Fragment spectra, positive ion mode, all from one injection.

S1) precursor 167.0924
    84.9456 = 4
    95.0490 = 5
    102.9562 = 9
    115.9638 = 5
    116.9729 = 5
    125.0821 = 100 "C5H9N4+ (C2H2O lost)"
    125.9720 = 11
    149.0232 = 23
    150.1025 = 5
    167.0925 = 15 "C7H11N4O+ precursor"
-> Tentative composition C7H11N4O+. This ion alone may not settle the call. Observed at 550 s.

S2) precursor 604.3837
    87.0441 = 41 "C4H7O2+"
    121.0648 = 18 "C8H9O+"
    163.0751 = 13 "C10H11O2+"
    177.1272 = 100 "C12H17O+ (*Cc1cc(C)c(O)c(C(C)(C)C)c1)"
    207.1014 = 57 "C12H15O3+"
    219.1376 = 8 "C14H19O2+ (*C(=O)CCc1cc(C)c(O)c(C(C)(C)C)c1)"
    263.1640 = 52 "C16H23O3+ (*CCOC(=O)CCc1cc(C)c(O)c(C(C)(C)C)c1)"
-> Likely Cc1cc(CCC(=O)OCCOCCOCCOC(=O)CCc2cc(C)c(O)c(C(C)(C)C)c2)cc(C(C)(C)C)c1O (C34H50O8, [M+NH4]+). Likely class: Benzene and substituted derivatives. Observed at 556 s.
Structure candidates for C34H50O8 [M+NH4]+, most likely first: 0.85 Cc1cc(CCC(=O)OCCOCCOCCOC(=O)CCc2cc(C)c(O)c(C(C)(C)C)c2)cc(C(C)(C)C)c1O; 0.15 none of these

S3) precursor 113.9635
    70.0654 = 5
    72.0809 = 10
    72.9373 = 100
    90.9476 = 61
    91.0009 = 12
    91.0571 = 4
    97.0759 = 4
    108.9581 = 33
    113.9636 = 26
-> Likely iron adduct ion: FeC2H4NO+. Observed at 544 s.

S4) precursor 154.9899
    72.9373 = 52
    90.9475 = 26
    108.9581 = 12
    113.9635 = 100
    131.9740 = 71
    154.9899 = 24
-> Reads as inorganic or metal-containing ion. Observed at 541 s.

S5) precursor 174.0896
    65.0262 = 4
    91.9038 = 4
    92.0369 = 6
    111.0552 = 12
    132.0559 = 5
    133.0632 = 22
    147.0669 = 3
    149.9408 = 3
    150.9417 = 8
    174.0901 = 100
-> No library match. No formula scored well. By mass alone: 132.0559 C7H6N3+. Observed at 541 s.

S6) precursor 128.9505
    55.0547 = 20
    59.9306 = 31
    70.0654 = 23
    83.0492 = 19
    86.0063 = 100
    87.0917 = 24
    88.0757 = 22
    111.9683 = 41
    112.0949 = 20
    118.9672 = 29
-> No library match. No formula scored well. Observed at 547 s.

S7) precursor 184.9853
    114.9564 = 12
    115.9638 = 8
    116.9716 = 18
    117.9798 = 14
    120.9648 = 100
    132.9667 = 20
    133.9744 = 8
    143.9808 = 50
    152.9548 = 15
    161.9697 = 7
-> Reads as inorganic or metal-containing ion. Observed at 557 s.

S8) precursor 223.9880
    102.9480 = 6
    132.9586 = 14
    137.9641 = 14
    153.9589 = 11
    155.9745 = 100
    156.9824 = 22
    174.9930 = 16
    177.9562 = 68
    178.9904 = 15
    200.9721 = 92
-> Reads as inorganic or metal-containing ion. Observed at 544 s.

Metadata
Species: Homo sapiens
Instrument: Q Exactive
Preparation in this study: Positive mode LC-MS/MS on Q Exactive with C8, C18 or polar C18 columns.
Method: positive mode, C18 column, Q Exactive
Dataset: HIV-Associated Neurocognitive Disorder Column Test
Tags: HIV, plasma, CSF, C18, C18 polar
Repository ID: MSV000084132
